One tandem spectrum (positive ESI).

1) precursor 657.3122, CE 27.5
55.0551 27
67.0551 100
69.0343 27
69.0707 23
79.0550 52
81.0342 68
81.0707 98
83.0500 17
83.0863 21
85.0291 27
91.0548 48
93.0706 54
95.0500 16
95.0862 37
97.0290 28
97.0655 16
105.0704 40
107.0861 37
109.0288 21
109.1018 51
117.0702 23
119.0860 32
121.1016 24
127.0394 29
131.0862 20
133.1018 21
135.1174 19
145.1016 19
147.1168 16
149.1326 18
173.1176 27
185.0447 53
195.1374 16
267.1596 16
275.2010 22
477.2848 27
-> Ion formula probably C32H49O14+.
Fragment ions: 477.2848 C27H41O7+ | 275.2010 C18H27O2+ | 267.1596 C15H23O4+ | 195.1374 C12H19O2+ | 185.0447 C8H9O5+ | 173.1176 C9H17O3+ | 149.1326 C11H17+ | 147.1168 C11H15+ | 145.1016 C11H13+ | 135.1174 C10H15+ | 133.1018 C10H13+ | 131.0862 C10H11+ | 127.0394 C6H7O3+ | 121.1016 C9H13+ | 119.0860 C9H11+ | 117.0702 C9H9+ | 109.1018 C8H13+ | 109.0288 C6H5O2+ | 107.0861 C8H11+ | 105.0704 C8H9+ | 97.0655 C6H9O+ | 97.0290 C5H5O2+ | 95.0862 C7H11+ | 95.0500 C6H7O+ | 93.0706 C7H9+ | 91.0548 C7H7+ | 85.0291 C4H5O2+ | 83.0863 C6H11+ | 83.0500 C5H7O+ | 81.0707 C6H9+ | 81.0342 C5H5O+ | 79.0550 C6H7+ | 69.0707 C5H9+ | 69.0343 C4H5O+ | 67.0551 C5H7+ | 55.0551 C4H7+

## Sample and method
Source given for the study: Pleuropterus multiflorus
Mass spectrometer: Q Exactive
Dataset: Reference metabolome of Pleuropterus multiflorus, several tissues, redundant spectra removed
